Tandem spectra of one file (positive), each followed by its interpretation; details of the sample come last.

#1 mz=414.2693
70.065|80
71.049|34
84.081|33
86.096|56
87.044|285 <C4H7O2+>
89.060|999 <C4H9O2+>
115.075|42 <C6H11O2+>
133.086|503
159.065|24
177.112|88 <C8H17O4+>
Interpretation: C18H40NO9+; most likely C18H36O9 as [M+NH4]+. No structure assigned. (p = 0.70). RT 170 s.
Candidates for C18H36O9 [M+NH4]+, with the chance of each: C=COCCOCCOCCOCCOCCOCCOCCOCCO, p=0.34; other, p=0.66

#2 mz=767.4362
89.060|671 <C4H9O2+>
126.055|448 <C6H8NO2+>
133.086|418
138.055|627 <C7H8NO2+>
168.066|206 <C8H10NO3+>
186.076|211 <C8H12NO4+>
204.087|545 <C8H14NO5+>
263.141|636
264.141|999
271.128|255 <C12H19N2O5+>
Interpretation: Ion formula probably C32H67N2O18+. Another ion of the same compound would help confirm this. (p = 0.87). RT 171 s.

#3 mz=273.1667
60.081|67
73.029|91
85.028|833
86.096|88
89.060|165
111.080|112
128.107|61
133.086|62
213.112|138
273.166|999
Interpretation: By mass alone: 89.060 C4H9O2+, 86.096 C5H12N+, 73.029 C3H5O2+, 60.081 C3H10N+. Commonly read as 89.060 (polyethylene glycol unit), though other structures fit. Formula: undetermined. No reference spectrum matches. RT 176 s.

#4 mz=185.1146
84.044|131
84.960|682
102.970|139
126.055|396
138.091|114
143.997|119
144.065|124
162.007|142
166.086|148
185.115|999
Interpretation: The ion is C8H18NaO3+. Another ion of the same compound would help confirm this. Much of the strong signal is not assigned to this ion. RT 173 s.

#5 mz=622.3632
87.044|125 <C4H7O2+>
89.060|999 <C4H9O2+>
90.063|98
118.086|198
126.055|92
133.086|652
138.054|198
177.112|165 <C8H17O4+>
193.065|343 <C14H9O+>
527.262|113
Interpretation: C26H56NO15+; most likely C26H52O15 as [M+NH4]+. No structure assigned. (p = 0.81). RT 171 s.
Candidates for C26H52O15 [M+NH4]+, with the chance of each: CC1OC(OCCOCCOCCOCCOCCOCCOCCOCCOCCOCCO)C(O)C(O)C1O (in silico), p=0.08; O=C(CO)OCCOCCOCCOCCOCCOCCOCCOCCOCCOCCOCCOCCO, p=0.04; O=C(CCOCCOCCOCCOCCOCCOCCOCCOCCOCCOCCO)OCC(O)CO (in silico), p=0.03; other, p=0.85

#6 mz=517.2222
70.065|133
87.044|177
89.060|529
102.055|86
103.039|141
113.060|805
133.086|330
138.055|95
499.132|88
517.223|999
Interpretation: By mass alone: 103.039 C4H7O3+, 102.055 C4H8NO2+, 89.060 C4H9O2+, 87.044 C4H7O2+, 70.065 C4H8N+. Commonly read as 89.060 (polyethylene glycol unit), 70.065 (proline immonium), though other structures fit. Candidate ion formulas, none certain: C19H37N2O14+ (score 0.21, explains 89%). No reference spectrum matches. RT 168 s.

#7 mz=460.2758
73.029|70 <C3H5O2+>
87.044|107 <C4H7O2+>
89.060|999 <C4H9O2+>
90.063|39
103.039|90 <C4H7O3+>
117.054|485 <C5H9O3+>
131.070|37
133.086|569
177.112|147 <C8H17O4+>
371.227|70 <C16H35O9+ (loss of C3H7NO2)>
Interpretation: [M+NH4]+ of C19H38O11; best candidate, uncertain: O=C(O)CCOCCOCCOCCOCCOCCOCCOCCOCCO. (p = 0.53). RT 168 s.
Candidates for C19H38O11 [M+NH4]+, with the chance of each: O=C(O)CCOCCOCCOCCOCCOCCOCCOCCOCCO, p=0.53; other, p=0.47

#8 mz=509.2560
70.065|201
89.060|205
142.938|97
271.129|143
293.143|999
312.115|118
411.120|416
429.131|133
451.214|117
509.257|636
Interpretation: By mass alone: 89.060 C4H9O2+, 70.065 C4H8N+. Commonly read as 89.060 (polyethylene glycol unit), 70.065 (proline immonium), though other structures fit. Formula: undetermined. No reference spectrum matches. RT 176 s.

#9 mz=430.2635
70.065|165
85.028|421 <C4H5O2+>
86.097|169
87.044|999 <C4H7O2+>
89.060|733 <C4H9O2+>
131.070|205 <C6H11O3+>
133.086|344
271.130|386
326.147|239
332.258|277
Interpretation: C18H40NO10+; most likely C18H36O10 as [M+NH4]+. No structure assigned. This scan alone may not settle the call. (p = 0.85). RT 171 s.
Candidates for C18H36O10 [M+NH4]+, with the chance of each: COC(=O)CCOCCOCCOCCOCCOCCOCCOCCO, p=0.10; O=CCOCCOCCOCCOCCOCCOCCOCCOCCO (in silico), p=0.04; other, p=0.86

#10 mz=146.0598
84.960|57
86.096|61
91.054|52 <C7H7+ (loss of C2HNO)>
99.044|87
106.017|69
115.023|155
118.065|999 <C8H8N+ (loss of CO)>
122.019|58
129.020|146
146.060|351 <C9H8NO+ (precursor)>
Interpretation: The ion is C9H8NO+. This scan alone may not settle the call. (p = 0.98). RT 176 s.

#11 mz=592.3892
87.044|121 <C4H7O2+>
89.060|999 <C4H9O2+>
90.063|18
103.039|32
131.070|40 <C6H11O3+>
133.086|639
175.096|18
177.112|173 <C8H17O4+>
221.139|26
547.332|27
Interpretation: C26H58NO13+; most likely C26H54O13 as [M+NH4]+. No structure assigned. Likely class: Organooxygen compounds. (p = 0.77). RT 177 s.
Candidates for C26H54O13 [M+NH4]+, with the chance of each: CCOCCOCCOCCOCCOCCOCCOCCOCCOCCOCCOCCOCCO, p=0.43; OCCOCCOCCOCCOCCOCCCCOCCOCCOCCOCCOCCOCCO, p=0.05; other, p=0.52

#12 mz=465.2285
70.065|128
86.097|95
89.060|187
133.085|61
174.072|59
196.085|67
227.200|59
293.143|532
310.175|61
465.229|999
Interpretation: By mass alone: 89.060 C4H9O2+, 86.097 C5H12N+, 70.065 C4H8N+. Commonly read as 89.060 (polyethylene glycol unit), 86.097 (leucine or isoleucine immonium), 70.065 (proline immonium), though other structures fit. Formula: undetermined. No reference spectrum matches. RT 177 s.

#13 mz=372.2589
73.065|590 <C4H9O+ from *CCOCC>
87.044|36
89.060|999 <C4H9O2+>
90.063|27
107.070|20
117.091|735 <C6H13O2+ from *CCOCCOCC>
133.086|519
161.117|183 <C8H17O3+ from *CCOCCOCCOCC>
177.112|126 <C8H17O4+>
355.232|177 <C16H35O8+ (loss of NH3)>
Interpretation: [M+NH4]+ of C16H34O8, probably CCOCCOCCOCCOCCOCCOCCOCCO. Likely class: Organooxygen compounds. (p = 0.73). RT 175 s.
Candidates for C16H34O8 [M+NH4]+, with the chance of each: CCOCCOCCOCCOCCOCCOCCOCCO, p=0.73; other, p=0.27

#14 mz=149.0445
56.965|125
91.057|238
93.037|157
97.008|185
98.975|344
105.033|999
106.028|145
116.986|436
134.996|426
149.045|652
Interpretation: Formula: undetermined. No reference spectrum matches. RT 171 s.

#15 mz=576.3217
83.049|57 <C5H7O+>
87.044|68 <C4H7O2+>
89.060|999 <C4H9O2+>
107.070|22
131.070|25
133.086|637
177.112|173 <C8H17O4+>
221.138|29
415.254|117 <C18H39O10+>
447.346|29
Interpretation: C24H50NO14+; most likely C24H46O14 as [M+NH4]+. No structure assigned. This scan alone may not settle the call. (p = 0.89). RT 176 s.
Candidates for C24H46O14 [M+NH4]+, with the chance of each: O=C(O)CCC(=O)OCCOCCOCCOCCOCCOCCOCCOCCOCCOCCO (in silico), p=0.13; other, p=0.87

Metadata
Organism: Homo sapiens
Acquired on: Q Exactive
Study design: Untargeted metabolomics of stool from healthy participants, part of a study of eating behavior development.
Material: stool
Clinical group: healthy
Method: C18 RP-UHPLC, Q Exactive, positive mode
Extract: ethanol-water (9:1)
Study: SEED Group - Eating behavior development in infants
